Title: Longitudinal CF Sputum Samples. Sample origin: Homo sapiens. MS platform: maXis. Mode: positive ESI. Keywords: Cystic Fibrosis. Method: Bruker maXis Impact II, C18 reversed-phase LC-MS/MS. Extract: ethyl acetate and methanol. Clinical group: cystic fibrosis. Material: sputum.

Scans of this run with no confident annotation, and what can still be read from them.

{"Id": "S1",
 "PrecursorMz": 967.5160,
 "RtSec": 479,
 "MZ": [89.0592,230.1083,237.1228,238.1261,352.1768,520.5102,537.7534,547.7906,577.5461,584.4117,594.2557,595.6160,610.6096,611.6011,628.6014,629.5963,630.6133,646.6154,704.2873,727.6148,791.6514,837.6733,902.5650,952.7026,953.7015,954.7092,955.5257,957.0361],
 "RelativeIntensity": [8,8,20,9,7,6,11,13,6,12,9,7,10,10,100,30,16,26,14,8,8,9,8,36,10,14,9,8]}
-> By mass alone: 89.0592 C4H9O2+. No formula scored well. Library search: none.

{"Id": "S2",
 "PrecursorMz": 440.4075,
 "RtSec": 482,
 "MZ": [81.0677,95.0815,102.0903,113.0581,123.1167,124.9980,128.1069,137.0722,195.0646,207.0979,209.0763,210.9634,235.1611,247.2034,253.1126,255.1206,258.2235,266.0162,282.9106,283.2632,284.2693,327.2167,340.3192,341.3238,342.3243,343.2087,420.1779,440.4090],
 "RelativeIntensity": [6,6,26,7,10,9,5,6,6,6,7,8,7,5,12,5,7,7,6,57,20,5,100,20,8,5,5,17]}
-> Tentative composition C27H54NO3+. This scan alone may not settle the call.

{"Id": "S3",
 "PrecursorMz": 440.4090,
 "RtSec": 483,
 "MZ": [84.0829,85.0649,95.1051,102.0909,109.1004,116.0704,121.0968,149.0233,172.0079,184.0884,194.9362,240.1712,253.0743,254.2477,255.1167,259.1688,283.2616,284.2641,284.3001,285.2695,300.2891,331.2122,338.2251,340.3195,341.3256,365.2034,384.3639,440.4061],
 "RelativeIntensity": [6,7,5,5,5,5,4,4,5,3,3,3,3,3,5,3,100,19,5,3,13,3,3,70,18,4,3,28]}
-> Peaks explained: 340.3195 C21H42NO2+, 300.2891 C18H38NO2+. C27H54NO3+; most likely C27H53NO3 as [M+H]+. No structure assigned.

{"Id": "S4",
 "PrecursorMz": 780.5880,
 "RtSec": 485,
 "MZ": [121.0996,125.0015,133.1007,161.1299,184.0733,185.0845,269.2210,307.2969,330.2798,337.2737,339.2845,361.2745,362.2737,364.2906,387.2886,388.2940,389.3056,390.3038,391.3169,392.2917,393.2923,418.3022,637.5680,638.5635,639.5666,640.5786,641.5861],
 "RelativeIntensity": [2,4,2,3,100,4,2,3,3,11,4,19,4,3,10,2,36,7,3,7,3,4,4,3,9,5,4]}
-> Main product ions: 641.5861 C43H77O3+, 640.5786 C39H79NO3P+, 392.2917 C20H43NO4P+, 389.3056 C25H41O3+, 387.2886 C25H39O3+, 337.2737 C21H37O3+. Tentative composition C45H83NO7P+. Estimated probability 0.89.

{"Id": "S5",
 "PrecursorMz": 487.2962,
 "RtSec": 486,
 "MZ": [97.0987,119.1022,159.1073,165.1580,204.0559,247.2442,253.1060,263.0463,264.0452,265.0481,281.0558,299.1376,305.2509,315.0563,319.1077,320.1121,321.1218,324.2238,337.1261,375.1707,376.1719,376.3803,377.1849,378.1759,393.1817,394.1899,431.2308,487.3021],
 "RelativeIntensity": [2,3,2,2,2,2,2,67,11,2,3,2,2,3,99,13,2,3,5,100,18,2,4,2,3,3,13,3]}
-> Tentatively CC(C)(C)c1cc2c(c(C(C)(C)C)c1)OP(=O)(O)Oc1c(cc(C(C)(C)C)cc1C(C)(C)C)C2 (C29H43O4P, [M+H]+). This scan alone may not settle the call. Estimated probability 0.53.
Candidates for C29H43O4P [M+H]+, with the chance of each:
CC(C)(C)c1cc2c(c(C(C)(C)C)c1)OP(=O)(O)Oc1c(cc(C(C)(C)C)cc1C(C)(C)C)C2, p=0.53
not listed, p=0.47

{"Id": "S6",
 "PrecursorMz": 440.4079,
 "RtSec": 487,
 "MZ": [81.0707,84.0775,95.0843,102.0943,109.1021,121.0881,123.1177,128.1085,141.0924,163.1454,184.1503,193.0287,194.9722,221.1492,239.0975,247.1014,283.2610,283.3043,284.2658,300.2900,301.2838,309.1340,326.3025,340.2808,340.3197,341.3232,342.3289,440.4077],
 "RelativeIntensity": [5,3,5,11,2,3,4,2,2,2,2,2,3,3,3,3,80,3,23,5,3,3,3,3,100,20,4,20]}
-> Tentative composition C27H54NO3+. This scan alone may not settle the call.

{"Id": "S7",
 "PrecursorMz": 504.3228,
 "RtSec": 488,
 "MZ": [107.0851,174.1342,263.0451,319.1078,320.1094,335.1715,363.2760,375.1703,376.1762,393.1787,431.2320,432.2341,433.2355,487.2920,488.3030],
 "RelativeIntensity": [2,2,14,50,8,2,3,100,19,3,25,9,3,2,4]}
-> Tentatively CC(C)(C)c1cc2c(c(C(C)(C)C)c1)OP(=O)(O)Oc1c(cc(C(C)(C)C)cc1C(C)(C)C)C2 (C29H43O4P, [M+NH4]+). Estimated probability 0.59.
Candidates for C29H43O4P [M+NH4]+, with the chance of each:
CC(C)(C)c1cc2c(c(C(C)(C)C)c1)OP(=O)(O)Oc1c(cc(C(C)(C)C)cc1C(C)(C)C)C2, p=0.59
not listed, p=0.41

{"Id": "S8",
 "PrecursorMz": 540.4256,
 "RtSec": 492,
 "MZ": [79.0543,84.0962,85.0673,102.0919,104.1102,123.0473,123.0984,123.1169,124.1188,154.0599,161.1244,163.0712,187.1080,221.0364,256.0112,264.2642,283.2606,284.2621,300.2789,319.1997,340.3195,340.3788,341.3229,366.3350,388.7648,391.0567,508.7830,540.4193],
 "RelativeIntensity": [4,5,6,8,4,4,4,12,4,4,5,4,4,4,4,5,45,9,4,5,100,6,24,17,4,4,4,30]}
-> Tentative composition C31H58NO6+. This scan alone may not settle the call. Estimated probability 0.81.

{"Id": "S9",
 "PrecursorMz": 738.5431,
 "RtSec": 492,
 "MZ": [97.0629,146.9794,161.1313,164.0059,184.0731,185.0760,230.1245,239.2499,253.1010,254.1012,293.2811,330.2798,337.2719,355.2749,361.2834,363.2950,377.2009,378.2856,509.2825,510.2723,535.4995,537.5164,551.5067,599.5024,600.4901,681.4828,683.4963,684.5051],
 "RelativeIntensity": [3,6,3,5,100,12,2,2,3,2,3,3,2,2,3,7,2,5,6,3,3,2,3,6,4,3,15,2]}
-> A weak lead: PC O-34:5, C42H76NO7P, [M+H]+. This scan alone may not settle the call. Estimated probability 0.64.

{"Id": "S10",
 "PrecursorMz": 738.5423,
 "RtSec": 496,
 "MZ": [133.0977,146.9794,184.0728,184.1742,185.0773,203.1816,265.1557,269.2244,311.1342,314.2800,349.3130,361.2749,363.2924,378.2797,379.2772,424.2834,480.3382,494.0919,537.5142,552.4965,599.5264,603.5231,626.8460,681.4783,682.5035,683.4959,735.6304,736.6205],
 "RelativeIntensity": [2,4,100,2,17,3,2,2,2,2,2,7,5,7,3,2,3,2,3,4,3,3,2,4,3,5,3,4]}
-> Fragment formulas: 552.4965 C34H66NO4+, 378.2797 C26H36NO+. Likely the lipid PC O-34:5 (C42H76NO7P, [M+H]+). Estimated probability 0.74.

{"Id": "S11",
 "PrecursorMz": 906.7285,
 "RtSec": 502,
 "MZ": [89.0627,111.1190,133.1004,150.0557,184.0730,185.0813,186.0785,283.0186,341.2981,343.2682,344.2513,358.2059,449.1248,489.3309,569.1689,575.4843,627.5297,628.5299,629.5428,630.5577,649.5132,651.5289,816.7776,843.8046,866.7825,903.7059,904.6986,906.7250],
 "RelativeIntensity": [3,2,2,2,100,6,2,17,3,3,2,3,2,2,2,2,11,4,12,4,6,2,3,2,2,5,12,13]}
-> Peaks explained: 630.5577 C37H77NO4P+, 628.5299 C40H70NO4+, 185.0813 C9H13O4+. Likely the lipid PC O-46:5 (C54H100NO7P, [M+H]+). Estimated probability 0.74.

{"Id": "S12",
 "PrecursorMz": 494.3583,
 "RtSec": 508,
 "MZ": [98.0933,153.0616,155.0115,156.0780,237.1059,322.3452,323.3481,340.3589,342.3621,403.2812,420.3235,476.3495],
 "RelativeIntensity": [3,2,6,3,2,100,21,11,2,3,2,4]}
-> A weak lead: LPE O-20:1, C25H52NO6P, [M+H]+. This scan alone may not settle the call. Estimated probability 0.69.

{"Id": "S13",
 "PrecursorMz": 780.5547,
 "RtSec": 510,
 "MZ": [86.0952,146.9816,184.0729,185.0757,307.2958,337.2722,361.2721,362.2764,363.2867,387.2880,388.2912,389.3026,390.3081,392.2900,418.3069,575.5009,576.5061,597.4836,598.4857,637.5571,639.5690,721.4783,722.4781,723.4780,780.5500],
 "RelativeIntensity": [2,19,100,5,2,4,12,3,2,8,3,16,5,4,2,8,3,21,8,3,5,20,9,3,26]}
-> C44H79NO8P+; most likely C44H78NO8P as [M+H]+. No structure assigned. This scan alone may not settle the call. Estimated probability 0.71.

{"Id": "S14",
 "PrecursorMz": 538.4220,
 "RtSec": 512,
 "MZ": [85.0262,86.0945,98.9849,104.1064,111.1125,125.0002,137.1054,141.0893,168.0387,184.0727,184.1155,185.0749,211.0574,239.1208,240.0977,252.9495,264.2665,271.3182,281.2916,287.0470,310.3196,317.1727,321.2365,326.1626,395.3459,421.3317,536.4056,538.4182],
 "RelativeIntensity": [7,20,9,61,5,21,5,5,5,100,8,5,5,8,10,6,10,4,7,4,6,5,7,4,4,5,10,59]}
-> By mass alone: 104.1064 C5H14NO+. No formula scored well. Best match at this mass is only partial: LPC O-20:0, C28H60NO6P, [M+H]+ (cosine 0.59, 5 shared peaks).

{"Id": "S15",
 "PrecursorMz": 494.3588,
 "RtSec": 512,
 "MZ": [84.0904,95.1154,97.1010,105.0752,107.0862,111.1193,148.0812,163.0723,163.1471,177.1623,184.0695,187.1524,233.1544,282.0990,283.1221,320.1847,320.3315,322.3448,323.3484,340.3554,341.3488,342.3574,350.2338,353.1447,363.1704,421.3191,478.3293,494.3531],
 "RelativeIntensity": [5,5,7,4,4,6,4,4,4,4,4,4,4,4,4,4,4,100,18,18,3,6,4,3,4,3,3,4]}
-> Main product ions: 320.3315 C22H42N+, 97.1010 C7H13+. Composition C25H53NO6P+; not identified further.
